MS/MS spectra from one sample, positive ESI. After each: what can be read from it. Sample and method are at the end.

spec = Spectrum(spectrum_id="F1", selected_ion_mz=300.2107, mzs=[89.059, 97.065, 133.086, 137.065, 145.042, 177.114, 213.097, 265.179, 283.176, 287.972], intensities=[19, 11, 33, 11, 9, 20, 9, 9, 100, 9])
Fragments with one fitting formula: 89.059 C4H9O2+. Often a marker: 89.059 (polyethylene glycol unit); isomers are possible. No formula scored well. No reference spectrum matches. tR 1.5 min.

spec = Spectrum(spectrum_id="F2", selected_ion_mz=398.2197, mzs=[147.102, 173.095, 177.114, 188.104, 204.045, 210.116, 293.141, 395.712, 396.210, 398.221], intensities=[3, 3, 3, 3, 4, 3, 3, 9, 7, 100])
Fragments with one fitting formula: 147.102 C7H15O3+. No formula scored well. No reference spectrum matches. tR 3.3 min.

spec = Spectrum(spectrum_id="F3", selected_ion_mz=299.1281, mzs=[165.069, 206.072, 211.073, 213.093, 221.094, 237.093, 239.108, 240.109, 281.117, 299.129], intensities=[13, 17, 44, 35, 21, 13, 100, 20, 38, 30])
Neutral losses: C2H4O2 to 239.108. Tentative composition C18H19O4+. The call may need more than this one scan. tR 3.5 min.

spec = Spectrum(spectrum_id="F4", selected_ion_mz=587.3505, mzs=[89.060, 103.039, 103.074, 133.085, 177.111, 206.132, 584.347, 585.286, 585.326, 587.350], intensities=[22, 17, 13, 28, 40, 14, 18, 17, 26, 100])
Fragments with one fitting formula: 103.039 C4H7O3+, 89.060 C4H9O2+. Often a marker: 89.060 (polyethylene glycol unit); isomers are possible. No formula scored well. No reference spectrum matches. tR 4.3 min.

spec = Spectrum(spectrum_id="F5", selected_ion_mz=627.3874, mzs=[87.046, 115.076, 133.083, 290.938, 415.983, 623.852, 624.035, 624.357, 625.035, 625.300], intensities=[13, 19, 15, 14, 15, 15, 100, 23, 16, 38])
Fragments with one fitting formula: 115.076 C6H11O2+. No formula scored well. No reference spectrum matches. tR 4.5 min.

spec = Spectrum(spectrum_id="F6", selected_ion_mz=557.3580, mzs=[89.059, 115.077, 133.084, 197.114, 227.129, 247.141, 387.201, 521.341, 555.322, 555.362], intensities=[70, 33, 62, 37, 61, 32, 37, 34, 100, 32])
Fragments with one fitting formula: 89.059 C4H9O2+. Often a marker: 89.059 (polyethylene glycol unit); isomers are possible. No formula scored well. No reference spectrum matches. tR 4.6 min.

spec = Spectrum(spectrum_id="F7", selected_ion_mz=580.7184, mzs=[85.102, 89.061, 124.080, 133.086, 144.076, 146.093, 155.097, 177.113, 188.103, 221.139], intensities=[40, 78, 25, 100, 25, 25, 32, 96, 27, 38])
Fragments with one fitting formula: 144.076 C5H10N3O2+, 89.061 C4H9O2+, 85.102 C6H13+. Often a marker: 89.061 (polyethylene glycol unit); isomers are possible. No formula scored well. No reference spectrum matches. tR 7.2 min.

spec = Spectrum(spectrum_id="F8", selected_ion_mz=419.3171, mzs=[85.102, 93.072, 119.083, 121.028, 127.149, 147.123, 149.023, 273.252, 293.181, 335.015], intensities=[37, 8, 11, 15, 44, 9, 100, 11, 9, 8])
Tentative composition C26H43O4+. tR 8.5 min.
Ranked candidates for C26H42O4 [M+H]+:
  Diisononyl phthalate, CC(C)CCCCCCOC(=O)c1ccccc1C(=O)OCCCCCCC(C)C 0.17
  none of these 0.83

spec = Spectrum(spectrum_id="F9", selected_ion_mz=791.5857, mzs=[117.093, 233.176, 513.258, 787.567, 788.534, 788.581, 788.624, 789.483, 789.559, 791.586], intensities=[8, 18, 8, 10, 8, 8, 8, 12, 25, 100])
No formula scored well. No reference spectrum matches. tR 8.6 min.

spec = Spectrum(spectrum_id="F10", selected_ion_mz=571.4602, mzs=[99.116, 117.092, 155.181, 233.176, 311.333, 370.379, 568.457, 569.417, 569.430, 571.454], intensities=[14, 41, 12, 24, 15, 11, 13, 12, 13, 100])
Fragments with one fitting formula: 99.116 C7H15+. No formula scored well. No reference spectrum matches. tR 8.7 min.

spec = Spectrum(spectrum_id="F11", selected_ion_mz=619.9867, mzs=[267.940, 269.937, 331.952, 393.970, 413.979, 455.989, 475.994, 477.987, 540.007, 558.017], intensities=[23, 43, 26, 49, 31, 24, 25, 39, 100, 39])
Likely inorganic or metal-containing ion. tR 9.9 min.

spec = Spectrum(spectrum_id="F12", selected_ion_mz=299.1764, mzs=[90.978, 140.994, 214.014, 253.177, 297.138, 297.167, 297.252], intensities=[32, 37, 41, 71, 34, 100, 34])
Tentative composition C18H23N2O2+. A better scan would help confirm this. tR 10.5 min.
